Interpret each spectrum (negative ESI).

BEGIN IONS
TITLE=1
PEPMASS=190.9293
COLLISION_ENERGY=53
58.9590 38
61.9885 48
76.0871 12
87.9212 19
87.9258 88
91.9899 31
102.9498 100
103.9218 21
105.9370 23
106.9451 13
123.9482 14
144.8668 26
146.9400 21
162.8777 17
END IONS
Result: Reads as inorganic or metal-containing ion. Estimated probability 0.80. Elutes at 25.5 min.

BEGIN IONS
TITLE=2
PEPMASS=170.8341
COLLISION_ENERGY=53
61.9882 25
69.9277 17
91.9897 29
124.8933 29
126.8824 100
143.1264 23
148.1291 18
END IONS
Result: Reads as inorganic or metal-containing ion. Estimated probability 0.80. The spectrum may be mixed. Elutes at 25.5 min.

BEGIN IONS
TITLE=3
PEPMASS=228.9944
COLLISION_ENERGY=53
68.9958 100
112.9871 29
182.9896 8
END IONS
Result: Best ion formula, uncertain: C4H3F6O4-. Estimated probability 0.84. Elutes at 25.6 min.
Peak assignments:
  m/z 182.9896 C3HF6O2- loss of CH2O2
  m/z 68.9958 CF3-

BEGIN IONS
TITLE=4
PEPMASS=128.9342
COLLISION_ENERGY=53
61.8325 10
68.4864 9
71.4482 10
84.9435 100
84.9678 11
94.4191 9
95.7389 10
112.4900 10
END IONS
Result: Reads as inorganic or metal-containing ion. This scan alone may not settle the call. Estimated probability 0.78. Elutes at 25.6 min.

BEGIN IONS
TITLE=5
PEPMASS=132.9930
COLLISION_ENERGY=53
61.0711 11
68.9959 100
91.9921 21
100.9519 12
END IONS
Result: Best ion formula, uncertain: C7HO3-. This scan alone may not settle the call. Some main peaks are unassigned, so the spectrum may be mixed. The spectrum may be mixed. Elutes at 25.6 min.

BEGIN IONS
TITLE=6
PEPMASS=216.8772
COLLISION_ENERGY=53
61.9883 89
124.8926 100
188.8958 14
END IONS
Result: Reads as inorganic or metal-containing ion. Estimated probability 0.80. Elutes at 25.6 min.

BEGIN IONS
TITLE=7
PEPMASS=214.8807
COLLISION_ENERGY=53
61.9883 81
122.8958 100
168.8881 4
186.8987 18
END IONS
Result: Reads as inorganic or metal-containing ion. Estimated probability 0.80. Elutes at 25.7 min.

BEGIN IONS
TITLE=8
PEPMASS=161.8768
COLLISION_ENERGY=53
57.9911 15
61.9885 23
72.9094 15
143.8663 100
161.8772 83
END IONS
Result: Reads as inorganic or metal-containing ion. Estimated probability 0.65. Elutes at 25.8 min.

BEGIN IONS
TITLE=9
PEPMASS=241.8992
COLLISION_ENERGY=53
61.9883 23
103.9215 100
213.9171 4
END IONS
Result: Reads as inorganic or metal-containing ion. Estimated probability 0.80. Elutes at 25.8 min.

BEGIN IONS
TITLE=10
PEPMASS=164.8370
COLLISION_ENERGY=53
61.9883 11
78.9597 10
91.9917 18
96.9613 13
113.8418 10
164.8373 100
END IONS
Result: Reads as inorganic or metal-containing ion. This scan alone may not settle the call. Estimated probability 0.78. Elutes at 25.8 min.

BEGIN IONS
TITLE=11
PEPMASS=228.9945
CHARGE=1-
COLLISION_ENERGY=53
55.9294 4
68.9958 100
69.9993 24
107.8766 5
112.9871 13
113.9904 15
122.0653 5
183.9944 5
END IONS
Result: Best ion formula, uncertain: C4H3F6O4-. This scan alone may not settle the call. Estimated probability 0.83. Elutes at 25.8 min.
Peak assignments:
  m/z 68.9958 CF3-

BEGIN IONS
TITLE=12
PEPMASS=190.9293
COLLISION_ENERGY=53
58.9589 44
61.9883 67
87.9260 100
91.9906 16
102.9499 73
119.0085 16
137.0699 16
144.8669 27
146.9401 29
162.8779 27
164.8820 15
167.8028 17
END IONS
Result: Reads as inorganic or metal-containing ion. Estimated probability 0.80. Elutes at 25.9 min.

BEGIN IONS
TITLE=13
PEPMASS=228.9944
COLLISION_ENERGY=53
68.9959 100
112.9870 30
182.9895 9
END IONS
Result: Best ion formula, uncertain: C4H3F6O4-. Estimated probability 0.84. Elutes at 25.9 min.
Peak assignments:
  m/z 182.9895 C3HF6O2- loss of CH2O2
  m/z 68.9959 CF3-

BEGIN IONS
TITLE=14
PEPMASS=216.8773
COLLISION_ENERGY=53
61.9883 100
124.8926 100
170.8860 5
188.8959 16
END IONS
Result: Reads as inorganic or metal-containing ion. Estimated probability 0.80. Elutes at 26.0 min.

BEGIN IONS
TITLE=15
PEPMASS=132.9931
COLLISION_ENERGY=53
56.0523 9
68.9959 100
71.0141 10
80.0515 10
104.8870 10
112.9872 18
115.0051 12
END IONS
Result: Fragments with one fitting formula: 71.0141 C3H3O2-. The spectrum may be mixed. Elutes at 26.0 min.

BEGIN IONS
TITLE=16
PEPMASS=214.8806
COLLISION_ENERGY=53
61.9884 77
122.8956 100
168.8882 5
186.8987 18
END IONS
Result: Reads as inorganic or metal-containing ion. Estimated probability 0.80. Elutes at 26.0 min.

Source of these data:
Species: Mus musculus
MS platform: Thermo Q Exactive Orbitrap
Treatment: intracerebroventricular leptin
Material: duodenum intestinal content
Dose: 3 µg per mouse
Time: 4 h after injection
Sample: chromatography: HILIC; Merck SeQuant ZIC-HILIC (150 x 2.1 mm, 5 µm); treatment group: Leptin
Data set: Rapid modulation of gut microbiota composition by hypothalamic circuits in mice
